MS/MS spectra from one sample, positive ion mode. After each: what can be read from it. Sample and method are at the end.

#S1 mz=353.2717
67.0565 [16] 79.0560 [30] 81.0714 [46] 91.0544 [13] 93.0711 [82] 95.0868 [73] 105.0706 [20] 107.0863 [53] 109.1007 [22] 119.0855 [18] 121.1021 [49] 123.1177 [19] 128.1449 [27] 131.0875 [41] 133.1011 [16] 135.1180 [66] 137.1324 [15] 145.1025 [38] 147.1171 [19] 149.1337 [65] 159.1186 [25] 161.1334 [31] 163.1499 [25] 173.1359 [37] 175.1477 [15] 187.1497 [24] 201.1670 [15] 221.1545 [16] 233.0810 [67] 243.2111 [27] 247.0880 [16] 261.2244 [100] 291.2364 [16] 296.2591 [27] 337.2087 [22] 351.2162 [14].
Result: Ion formula probably C21H37O4+. This scan alone may not settle the call. (p = 0.75). It comes off at 6.2 min.
Annotated peaks: 79.0560: C6H7+; 81.0714: C6H9+; 91.0544: C7H7+; 93.0711: C7H9+; 95.0868: C7H11+; 105.0706: C8H9+; 107.0863: C8H11+; 109.1007: C8H13+; 119.0855: C9H11+; 121.1021: C9H13+; 123.1177: C9H15+; 131.0875: C10H11+; 133.1011: C10H13+; 135.1180: C10H15+; 137.1324: C10H17+; 145.1025: C11H13+; 147.1171: C11H15+; 149.1337: C11H17+; 159.1186: C12H15+; 161.1334: C12H17+; 163.1499: C12H19+; 175.1477: C13H19+; 187.1497: C14H19+; 221.1545: C14H21O2+; 243.2111: C18H27+; 261.2244: C18H29O+ (loss of C3H8O3); 291.2364: C19H31O2+ (loss of C2H6O2)

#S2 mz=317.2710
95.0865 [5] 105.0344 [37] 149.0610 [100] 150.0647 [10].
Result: Ion formula probably C18H37O4+. This scan alone may not settle the call. It comes off at 6.3 min.

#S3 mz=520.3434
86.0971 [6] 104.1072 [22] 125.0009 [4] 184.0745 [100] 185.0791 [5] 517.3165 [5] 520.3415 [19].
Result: C26H51NO7P+; most likely C26H50NO7P as [M+H]+. No structure assigned. Class: Glycerophospholipids. (p = 0.96). It comes off at 6.4 min.
Annotated peaks: 86.0971: C5H12N+; 104.1072: C5H14NO+; 125.0009: C2H6O4P+; 520.3415: C26H51NO7P+ (precursor)

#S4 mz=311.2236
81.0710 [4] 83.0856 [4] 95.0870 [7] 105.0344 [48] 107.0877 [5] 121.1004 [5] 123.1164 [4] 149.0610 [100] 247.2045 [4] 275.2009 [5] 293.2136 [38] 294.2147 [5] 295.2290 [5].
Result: C18H31O4+; most likely C18H30O4 as [M+H]+. No structure assigned. (p = 0.88). It comes off at 6.3 min.
Annotated peaks: 81.0710: C6H9+; 83.0856: C6H11+; 95.0870: C7H11+; 105.0344: C7H5O+; 107.0877: C8H11+; 121.1004: C9H13+; 123.1164: C9H15+; 149.0610: C9H9O2+; 247.2045: C17H27O+ (loss of CH2O2 + H2O); 275.2009: C18H27O2+ (loss of 2 H2O); 293.2136: C18H29O3+ (loss of H2O)

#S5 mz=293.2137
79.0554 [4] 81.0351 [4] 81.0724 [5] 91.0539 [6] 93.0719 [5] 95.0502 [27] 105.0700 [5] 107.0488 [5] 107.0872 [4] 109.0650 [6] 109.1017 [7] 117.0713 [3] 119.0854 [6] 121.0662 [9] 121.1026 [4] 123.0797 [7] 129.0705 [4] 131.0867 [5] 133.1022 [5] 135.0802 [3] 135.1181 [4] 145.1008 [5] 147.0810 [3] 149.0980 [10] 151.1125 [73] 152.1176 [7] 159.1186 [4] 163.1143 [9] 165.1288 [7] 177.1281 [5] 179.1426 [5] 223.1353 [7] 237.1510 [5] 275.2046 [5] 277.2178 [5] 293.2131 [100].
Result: Ion formula probably C18H29O3+. This scan alone may not settle the call. (p = 0.69). It comes off at 6.3 min.
Annotated peaks: 79.0554: C6H7+; 81.0351: C5H5O+; 91.0539: C7H7+; 93.0719: C7H9+; 95.0502: C6H7O+; 105.0700: C8H9+; 107.0488: C7H7O+; 107.0872: C8H11+; 109.0650: C7H9O+; 109.1017: C8H13+; 117.0713: C9H9+; 119.0854: C9H11+; 121.0662: C8H9O+; 121.1026: C9H13+; 123.0797: C8H11O+; 129.0705: C10H9+; 131.0867: C10H11+; 133.1022: C10H13+; 135.0802: C9H11O+; 135.1181: C10H15+; 145.1008: C11H13+; 147.0810: C10H11O+; 149.0980: C10H13O+; 151.1125: C10H15O+; 159.1186: C12H15+; 163.1143: C11H15O+; 165.1288: C11H17O+; 177.1281: C12H17O+; 179.1426: C12H19O+; 223.1353: C13H19O3+ (loss of C5H10); 237.1510: C14H21O3+ (loss of C4H8); 275.2046: C18H27O2+ (loss of H2O); 293.2131: C18H29O3+ (precursor)
Chance of each structure for C18H28O3 [M+H]+: 0.04 FA 18:4+1O, CCC=CCC1C(=O)C=CC1CCCCCCCC(=O)O; 0.03 8-[5-[(E)-hex-1-enyl]furan-2-yl]octanoic acid, CCCCC=Cc1ccc(CCCCCCCC(=O)O)o1; 0.93 something else

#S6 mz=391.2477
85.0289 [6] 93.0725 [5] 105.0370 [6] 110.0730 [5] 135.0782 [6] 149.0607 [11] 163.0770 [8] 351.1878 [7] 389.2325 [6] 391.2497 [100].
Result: Ion formula probably C23H35O5+. This scan alone may not settle the call. It comes off at 6.4 min.

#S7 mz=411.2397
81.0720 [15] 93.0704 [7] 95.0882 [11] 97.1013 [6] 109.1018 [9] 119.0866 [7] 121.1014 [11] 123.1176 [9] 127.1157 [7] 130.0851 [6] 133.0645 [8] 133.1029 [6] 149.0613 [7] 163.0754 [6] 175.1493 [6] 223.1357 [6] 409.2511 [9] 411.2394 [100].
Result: Ion formula probably C20H36NaO7+. It comes off at 6.2 min.
Annotated peaks: 81.0720: C6H9+; 93.0704: C7H9+; 97.1013: C7H13+; 109.1018: C8H13+; 119.0866: C9H11+; 121.1014: C9H13+; 123.1176: C9H15+; 133.1029: C10H13+; 149.0613: C9H9O2+; 175.1493: C13H19+; 223.1357: C13H19O3+; 411.2394: C20H36NaO7+ (precursor)

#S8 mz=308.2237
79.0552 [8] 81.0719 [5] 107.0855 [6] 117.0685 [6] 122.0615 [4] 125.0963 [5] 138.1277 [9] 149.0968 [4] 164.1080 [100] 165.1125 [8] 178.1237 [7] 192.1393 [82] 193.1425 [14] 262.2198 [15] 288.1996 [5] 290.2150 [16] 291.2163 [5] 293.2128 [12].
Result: Ion formula probably C18H30NO3+. This scan alone may not settle the call. (p = 0.80). It comes off at 6.4 min.
Annotated peaks: 79.0552: C6H7+; 81.0719: C6H9+; 107.0855: C8H11+; 122.0615: C7H8NO+; 125.0963: C8H13O+; 138.1277: C9H16N+; 149.0968: C10H13O+; 164.1080: C10H14NO+; 178.1237: C11H16NO+; 192.1393: C12H18NO+; 262.2198: C17H28NO+ (loss of CH2O2); 290.2150: C18H28NO2+ (loss of H2O)

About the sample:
Species: Homo sapiens
MS platform: maXis
Preparation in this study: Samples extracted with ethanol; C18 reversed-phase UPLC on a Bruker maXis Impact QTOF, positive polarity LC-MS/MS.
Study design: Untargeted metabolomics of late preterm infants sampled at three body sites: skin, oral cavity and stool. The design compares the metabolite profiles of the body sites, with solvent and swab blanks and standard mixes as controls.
Material: feces
Method: C18 RP-UPLC maXis Impact positive mode
Clinical group: healthy late preterm infant
